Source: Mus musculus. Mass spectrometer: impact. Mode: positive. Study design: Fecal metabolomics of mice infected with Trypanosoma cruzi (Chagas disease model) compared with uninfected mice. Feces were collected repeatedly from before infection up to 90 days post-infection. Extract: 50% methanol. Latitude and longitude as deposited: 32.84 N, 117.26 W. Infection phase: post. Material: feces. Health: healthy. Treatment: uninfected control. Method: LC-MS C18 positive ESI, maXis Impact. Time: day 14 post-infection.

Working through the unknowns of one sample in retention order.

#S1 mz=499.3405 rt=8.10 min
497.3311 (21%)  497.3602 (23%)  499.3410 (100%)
Likely formula C29H48O5 ([M+Na]+, ion C29H48NaO5+).

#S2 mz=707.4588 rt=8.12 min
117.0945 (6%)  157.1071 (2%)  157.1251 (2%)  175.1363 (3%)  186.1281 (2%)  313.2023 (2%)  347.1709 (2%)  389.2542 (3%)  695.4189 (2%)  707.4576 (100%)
Tentative composition C34H68NaO13+. A better scan would help confirm this.

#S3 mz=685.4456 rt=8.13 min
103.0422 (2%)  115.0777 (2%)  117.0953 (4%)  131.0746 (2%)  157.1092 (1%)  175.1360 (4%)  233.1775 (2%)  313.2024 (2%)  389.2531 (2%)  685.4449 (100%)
No confident formula. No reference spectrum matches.

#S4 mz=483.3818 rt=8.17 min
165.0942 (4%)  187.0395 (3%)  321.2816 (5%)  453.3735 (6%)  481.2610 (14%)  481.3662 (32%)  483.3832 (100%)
Tentative composition C30H52NaO3+. A better scan would help confirm this.

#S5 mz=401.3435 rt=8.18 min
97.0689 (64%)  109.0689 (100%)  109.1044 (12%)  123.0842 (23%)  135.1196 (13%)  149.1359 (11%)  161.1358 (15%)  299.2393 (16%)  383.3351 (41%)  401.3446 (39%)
Likely formula C27H44O2 ([M+H]+, ion C27H45O2+). Some main peaks are unassigned, so the spectrum may be mixed.

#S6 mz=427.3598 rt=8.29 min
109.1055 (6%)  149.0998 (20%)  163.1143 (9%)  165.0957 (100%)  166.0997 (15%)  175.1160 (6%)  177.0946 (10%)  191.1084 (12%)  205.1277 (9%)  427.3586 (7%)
The ion is C29H47O2+. A better scan would help confirm this. Some main peaks are unassigned, so the spectrum may be mixed.

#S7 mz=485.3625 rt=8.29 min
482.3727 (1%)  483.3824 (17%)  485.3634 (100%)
The ion is C29H50NaO4+. Another ion of the same compound would help confirm this.

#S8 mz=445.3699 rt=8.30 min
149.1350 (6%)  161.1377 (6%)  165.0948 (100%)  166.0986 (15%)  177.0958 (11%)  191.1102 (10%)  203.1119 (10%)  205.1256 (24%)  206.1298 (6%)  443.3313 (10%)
Tentative composition C29H49O3+. A better scan would help confirm this. Some main peaks are unassigned, so the spectrum may be mixed.

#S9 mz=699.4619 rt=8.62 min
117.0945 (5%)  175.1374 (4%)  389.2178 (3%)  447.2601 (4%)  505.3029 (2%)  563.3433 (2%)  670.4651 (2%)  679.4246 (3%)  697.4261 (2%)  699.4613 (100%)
No confident formula. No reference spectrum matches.

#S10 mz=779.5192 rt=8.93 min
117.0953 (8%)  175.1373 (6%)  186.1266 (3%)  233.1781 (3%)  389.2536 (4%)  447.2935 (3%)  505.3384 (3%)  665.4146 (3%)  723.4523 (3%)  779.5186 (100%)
Losses from the precursor: C4H8 to 723.4523. No confident formula. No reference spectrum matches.

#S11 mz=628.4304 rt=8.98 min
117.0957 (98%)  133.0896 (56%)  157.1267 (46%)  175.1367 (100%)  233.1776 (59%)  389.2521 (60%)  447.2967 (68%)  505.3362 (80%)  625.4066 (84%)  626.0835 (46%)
Likely siloxane background ion. A better scan would help confirm this.

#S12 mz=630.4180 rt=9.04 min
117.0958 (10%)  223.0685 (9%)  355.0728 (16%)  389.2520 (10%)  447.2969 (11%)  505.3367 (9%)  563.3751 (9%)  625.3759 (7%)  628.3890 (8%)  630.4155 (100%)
Likely siloxane background ion. A better scan would help confirm this.

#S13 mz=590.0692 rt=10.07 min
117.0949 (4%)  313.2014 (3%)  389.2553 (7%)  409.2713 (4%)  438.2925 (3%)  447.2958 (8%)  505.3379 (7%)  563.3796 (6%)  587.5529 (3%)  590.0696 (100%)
Likely inorganic or metal-containing ion. A better scan would help confirm this.

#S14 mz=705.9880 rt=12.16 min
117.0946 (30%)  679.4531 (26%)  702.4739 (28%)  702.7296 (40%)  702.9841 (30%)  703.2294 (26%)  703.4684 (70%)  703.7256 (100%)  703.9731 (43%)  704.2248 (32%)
No confident formula. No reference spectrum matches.

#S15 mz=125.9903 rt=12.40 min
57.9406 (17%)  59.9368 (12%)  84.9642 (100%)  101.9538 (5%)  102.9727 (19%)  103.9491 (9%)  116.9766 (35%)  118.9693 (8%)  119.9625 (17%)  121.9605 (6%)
Likely inorganic or metal-containing ion.

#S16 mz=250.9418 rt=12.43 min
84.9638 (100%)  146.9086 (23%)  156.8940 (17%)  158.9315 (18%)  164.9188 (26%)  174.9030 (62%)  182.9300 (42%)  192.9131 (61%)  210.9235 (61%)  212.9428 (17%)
Likely inorganic or metal-containing ion.

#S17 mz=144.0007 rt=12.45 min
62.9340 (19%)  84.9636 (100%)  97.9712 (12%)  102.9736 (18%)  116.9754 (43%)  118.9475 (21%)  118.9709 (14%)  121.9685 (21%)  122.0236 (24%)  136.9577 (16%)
Likely inorganic or metal-containing ion.

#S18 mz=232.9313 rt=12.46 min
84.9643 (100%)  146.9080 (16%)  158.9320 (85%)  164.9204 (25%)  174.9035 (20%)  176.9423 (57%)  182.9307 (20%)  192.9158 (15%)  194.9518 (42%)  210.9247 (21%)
Likely inorganic or metal-containing ion.

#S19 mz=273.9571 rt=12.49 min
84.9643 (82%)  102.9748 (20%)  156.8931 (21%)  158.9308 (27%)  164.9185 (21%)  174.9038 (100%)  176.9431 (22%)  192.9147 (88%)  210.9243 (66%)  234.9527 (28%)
Likely inorganic or metal-containing ion.

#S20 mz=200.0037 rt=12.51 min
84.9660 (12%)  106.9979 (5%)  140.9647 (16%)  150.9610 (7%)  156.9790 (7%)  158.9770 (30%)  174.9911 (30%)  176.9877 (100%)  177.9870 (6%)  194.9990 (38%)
Likely inorganic or metal-containing ion.
